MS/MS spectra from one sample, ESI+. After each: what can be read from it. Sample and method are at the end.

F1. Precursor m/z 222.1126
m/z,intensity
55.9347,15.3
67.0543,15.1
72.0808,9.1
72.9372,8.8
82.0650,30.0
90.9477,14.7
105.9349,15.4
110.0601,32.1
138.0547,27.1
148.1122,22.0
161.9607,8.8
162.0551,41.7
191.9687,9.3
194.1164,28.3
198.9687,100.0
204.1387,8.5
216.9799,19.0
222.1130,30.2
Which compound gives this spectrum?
Best ion formula, uncertain: C12H16NO3+. RT 20 s.

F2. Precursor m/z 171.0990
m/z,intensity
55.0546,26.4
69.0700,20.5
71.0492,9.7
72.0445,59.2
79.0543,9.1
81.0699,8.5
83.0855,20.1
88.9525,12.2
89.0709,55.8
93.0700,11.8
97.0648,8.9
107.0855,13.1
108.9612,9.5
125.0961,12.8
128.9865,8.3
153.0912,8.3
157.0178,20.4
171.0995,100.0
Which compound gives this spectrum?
Low-mass fragments fit 97.0648 C6H9O+. RT 17 s.

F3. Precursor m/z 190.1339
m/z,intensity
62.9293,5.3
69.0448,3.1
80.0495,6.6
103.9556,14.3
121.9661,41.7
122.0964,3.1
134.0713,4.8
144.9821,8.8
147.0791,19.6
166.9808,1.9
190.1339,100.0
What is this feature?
Neutral losses: C4H8 to 134.0713. Low-mass fragments fit 134.0713 C7H8N3+, 122.0964 C8H12N+, 80.0495 C5H6N+, 69.0448 C3H5N2+. RT 137 s.

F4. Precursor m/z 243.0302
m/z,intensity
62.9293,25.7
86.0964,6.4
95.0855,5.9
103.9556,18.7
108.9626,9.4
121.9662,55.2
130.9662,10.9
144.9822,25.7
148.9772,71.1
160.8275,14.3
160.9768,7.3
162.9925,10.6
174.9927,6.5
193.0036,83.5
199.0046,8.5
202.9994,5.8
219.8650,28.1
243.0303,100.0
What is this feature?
Unknown. RT 133 s.

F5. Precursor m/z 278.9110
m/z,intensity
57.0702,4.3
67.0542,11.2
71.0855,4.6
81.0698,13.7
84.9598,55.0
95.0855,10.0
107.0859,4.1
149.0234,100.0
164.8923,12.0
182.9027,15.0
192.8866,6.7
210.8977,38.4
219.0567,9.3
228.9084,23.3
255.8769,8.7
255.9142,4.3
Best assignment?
Low-mass fragments fit 67.0542 C5H7+. RT 126 s.

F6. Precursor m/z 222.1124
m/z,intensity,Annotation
70.9579,5.8,
82.0651,21.5,C5H8N+ (C7H8O3 lost)
84.9597,5.4,
91.0541,6.0,C7H7+ (C5H9NO3 lost)
94.0652,13.9,C6H8N+ (C6H8O3 lost)
105.0695,5.6,C8H9+ (C4H7NO3 lost)
110.0602,18.7,C6H8NO+ (C6H8O2 lost)
119.0490,5.4,C8H7O+ (C4H9NO2 lost)
120.0808,7.9,C8H10N+ (C4H6O3 lost)
138.0552,25.9,C7H8NO2+ (C5H8O lost)
148.1119,7.5,C10H14N+ (C2H2O3 lost)
162.0553,23.1,C9H8NO2+ (C3H8O lost)
176.0711,6.4,C10H10NO2+ (C2H6O lost)
176.1069,7.3,C11H14NO+ (CH2O2 lost)
194.1176,18.3,C11H16NO2+ (CO lost)
198.9687,100.0,
216.9795,19.0,
222.1135,31.7,precursor
Which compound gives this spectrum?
Best ion formula, uncertain: C12H16NO3+. (p = 0.70). RT 60 s.
Chance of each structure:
  CCC(C)C1C(=O)OCc2ccc(C=O)n21 as [M+H]+: 0.11
  CC(C)CC1C(=O)OCc2ccc(C=O)n21 as [M+H]+: 0.11
  1-(5-carboxypentyl)pyrraline, O=Cc1ccc(CO)n1CCCCCC(=O)O as [M+H-H2O]+: 0.10
  something else: 0.68

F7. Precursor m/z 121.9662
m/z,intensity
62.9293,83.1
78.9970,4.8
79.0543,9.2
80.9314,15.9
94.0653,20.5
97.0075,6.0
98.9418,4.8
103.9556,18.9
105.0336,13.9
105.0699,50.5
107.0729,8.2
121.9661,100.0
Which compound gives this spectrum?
Neutral losses: H2O to 103.9556. RT 32 s.

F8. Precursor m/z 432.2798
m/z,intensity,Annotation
87.0442,6.1,C4H7O2+
89.0598,100.0,C4H9O2+ from *CCOCCO
133.0860,59.6,C6H13O3+ from *CCOCCOCCO
177.1122,18.8,C8H17O4+ from *CCOCCOCCOCCO
221.1386,4.6,C10H21O5+ from *CCOCCOCCOCCOCCO
415.2539,40.0,C18H39O10+ (NH3 lost)
Which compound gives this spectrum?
Likely Nonaethylene glycol, OCCOCCOCCOCCOCCOCCOCCOCCOCCO (C18H38O10, [M+NH4]+). (p = 0.88). RT 138 s.
Chance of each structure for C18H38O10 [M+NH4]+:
  Nonaethylene glycol, OCCOCCOCCOCCOCCOCCOCCOCCOCCO: 0.88
  something else: 0.12

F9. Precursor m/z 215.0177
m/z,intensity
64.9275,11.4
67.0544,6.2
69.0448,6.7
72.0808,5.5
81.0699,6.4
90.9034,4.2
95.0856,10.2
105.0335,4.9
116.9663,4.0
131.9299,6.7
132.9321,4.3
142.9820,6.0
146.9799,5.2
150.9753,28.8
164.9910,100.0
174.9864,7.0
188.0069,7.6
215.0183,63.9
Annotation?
Not annotated. RT 139 s.

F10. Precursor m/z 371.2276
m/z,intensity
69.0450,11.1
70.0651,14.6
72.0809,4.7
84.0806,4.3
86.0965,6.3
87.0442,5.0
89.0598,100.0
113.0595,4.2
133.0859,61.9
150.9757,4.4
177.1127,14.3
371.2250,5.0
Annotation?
Low-mass fragments fit 133.0859 C6H13O3+, 89.0598 C4H9O2+, 86.0965 C5H12N+, 70.0651 C4H8N+, 69.0450 C3H5N2+. RT 139 s.

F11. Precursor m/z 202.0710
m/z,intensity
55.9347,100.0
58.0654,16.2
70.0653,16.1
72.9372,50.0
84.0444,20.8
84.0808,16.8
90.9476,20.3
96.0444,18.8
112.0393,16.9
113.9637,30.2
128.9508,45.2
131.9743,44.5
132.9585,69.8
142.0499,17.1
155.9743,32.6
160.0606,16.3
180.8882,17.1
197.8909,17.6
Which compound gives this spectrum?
Ion formula C8H12NO5+; adduct and structure open. This scan alone may not settle the call. Some main peaks are unassigned, so the spectrum may be mixed. RT 13 s.

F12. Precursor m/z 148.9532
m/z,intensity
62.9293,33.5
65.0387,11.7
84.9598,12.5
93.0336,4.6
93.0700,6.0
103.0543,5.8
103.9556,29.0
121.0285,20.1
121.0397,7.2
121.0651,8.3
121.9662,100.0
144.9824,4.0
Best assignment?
Unknown. RT 95 s.

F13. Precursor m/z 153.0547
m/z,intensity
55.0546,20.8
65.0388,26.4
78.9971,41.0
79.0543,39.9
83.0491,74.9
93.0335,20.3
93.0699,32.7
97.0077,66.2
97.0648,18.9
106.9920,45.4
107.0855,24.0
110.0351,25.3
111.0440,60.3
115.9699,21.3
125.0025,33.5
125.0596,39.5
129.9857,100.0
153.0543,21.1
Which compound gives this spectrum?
Ion formula C8H9O3+; adduct and structure open. RT 31 s.

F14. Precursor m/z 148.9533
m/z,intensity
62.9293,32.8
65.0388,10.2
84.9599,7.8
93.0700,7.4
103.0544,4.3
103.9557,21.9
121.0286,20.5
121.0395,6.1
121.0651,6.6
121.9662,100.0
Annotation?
No confident match or formula. RT 56 s.

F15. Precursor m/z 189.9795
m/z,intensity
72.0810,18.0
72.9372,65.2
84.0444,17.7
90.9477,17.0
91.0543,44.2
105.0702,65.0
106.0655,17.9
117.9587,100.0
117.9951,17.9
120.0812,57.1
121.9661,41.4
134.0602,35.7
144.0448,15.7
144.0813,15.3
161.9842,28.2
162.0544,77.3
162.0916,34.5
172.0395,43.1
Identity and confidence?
Neutral losses: CO to 161.9842. RT 6 s.

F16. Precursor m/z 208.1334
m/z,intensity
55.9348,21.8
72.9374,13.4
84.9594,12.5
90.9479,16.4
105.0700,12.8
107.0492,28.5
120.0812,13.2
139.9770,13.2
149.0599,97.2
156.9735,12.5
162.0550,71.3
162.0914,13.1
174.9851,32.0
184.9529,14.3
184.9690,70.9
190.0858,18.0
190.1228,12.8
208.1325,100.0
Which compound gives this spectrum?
Best ion formula, uncertain: C12H18NO2+. This ion alone may not settle the call. RT 17 s.

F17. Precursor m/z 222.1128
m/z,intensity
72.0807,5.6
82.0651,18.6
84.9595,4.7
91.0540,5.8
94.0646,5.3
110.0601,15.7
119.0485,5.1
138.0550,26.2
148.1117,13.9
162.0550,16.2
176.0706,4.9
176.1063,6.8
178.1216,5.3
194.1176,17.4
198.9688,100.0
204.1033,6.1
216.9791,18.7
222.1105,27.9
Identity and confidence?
Best ion formula, uncertain: C12H16NO3+. RT 115 s.

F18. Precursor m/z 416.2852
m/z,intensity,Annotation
86.0963,5.9,
87.0441,5.1,C4H7O2+
89.0597,100.0,C4H9O2+
90.0632,10.2,
133.0860,70.9,C6H13O3+
134.0894,8.4,
177.1123,23.1,C8H17O4+
221.1389,7.0,C10H21O5+ (C8H21NO4 lost)
283.1754,5.0,C12H27O7+ (C6H15NO2 lost)
327.2012,6.0,C14H31O8+ (C4H11NO lost)
371.2275,75.5,C16H35O9+ (C2H7N lost)
416.2871,26.4,precursor
Identity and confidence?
C18H42NO9+; most likely C18H38O9 as [M+NH4]+. No structure assigned. Likely class: Organooxygen compounds. (p = 0.84). RT 138 s.
Chance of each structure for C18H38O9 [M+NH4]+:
  3,6,9,12,15,18,21,24-octaoxahexacosan-1-ol, CCOCCOCCOCCOCCOCCOCCOCCOCCO: 0.41
  something else: 0.59

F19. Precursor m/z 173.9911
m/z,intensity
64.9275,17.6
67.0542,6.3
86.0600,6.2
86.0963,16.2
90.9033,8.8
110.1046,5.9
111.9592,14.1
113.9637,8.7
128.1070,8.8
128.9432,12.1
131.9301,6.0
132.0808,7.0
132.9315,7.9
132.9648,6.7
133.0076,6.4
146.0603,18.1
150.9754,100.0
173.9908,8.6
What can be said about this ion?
Unassigned. RT 88 s.

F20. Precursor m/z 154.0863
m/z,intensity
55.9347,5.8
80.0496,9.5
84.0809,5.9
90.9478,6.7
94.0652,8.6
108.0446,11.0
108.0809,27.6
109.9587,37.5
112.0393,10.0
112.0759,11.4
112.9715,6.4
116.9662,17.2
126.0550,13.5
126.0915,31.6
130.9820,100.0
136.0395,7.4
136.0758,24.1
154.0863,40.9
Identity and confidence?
Ion formula C8H12NO2+; adduct and structure open. RT 21 s.

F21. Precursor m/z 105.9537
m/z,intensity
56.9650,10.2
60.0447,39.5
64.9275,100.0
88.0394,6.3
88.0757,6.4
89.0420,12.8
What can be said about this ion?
Unknown. RT 26 s.

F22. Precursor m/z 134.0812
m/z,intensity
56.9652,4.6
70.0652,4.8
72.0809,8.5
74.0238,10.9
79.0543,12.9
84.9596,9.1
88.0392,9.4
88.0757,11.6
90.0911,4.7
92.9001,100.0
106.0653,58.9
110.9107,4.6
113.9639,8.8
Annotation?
C5H12NO3+; most likely C5H11NO3 as [M+H]+. No structure assigned. RT 15 s.

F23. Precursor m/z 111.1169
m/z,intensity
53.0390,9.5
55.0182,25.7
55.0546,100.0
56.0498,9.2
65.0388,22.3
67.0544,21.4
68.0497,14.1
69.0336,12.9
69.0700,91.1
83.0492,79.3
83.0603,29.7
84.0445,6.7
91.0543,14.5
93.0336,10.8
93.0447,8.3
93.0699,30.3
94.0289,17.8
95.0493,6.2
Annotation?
Ion formula C8H15+; adduct and structure open. RT 11 s.

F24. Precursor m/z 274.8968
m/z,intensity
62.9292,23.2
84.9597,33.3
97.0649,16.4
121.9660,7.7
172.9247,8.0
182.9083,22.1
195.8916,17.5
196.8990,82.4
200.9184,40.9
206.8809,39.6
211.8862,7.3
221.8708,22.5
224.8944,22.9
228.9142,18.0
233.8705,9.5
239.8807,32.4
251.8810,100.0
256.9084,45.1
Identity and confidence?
Reads as inorganic or metal-containing ion. (p = 0.80). RT 55 s.

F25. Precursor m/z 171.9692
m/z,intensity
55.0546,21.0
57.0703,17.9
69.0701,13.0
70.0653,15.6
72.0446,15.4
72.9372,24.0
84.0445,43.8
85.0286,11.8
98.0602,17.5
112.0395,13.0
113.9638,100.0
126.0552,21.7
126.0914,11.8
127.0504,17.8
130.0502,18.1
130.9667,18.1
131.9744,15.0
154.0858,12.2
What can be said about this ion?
No annotation. RT 4 s.

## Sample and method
Mass spectrometer: Q Exactive
Study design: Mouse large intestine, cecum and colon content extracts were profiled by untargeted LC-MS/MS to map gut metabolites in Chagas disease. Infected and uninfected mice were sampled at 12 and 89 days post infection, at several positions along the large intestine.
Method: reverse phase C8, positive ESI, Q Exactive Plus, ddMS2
Run type: blank
Dataset: Mice GIMap Large-Intestine Positive
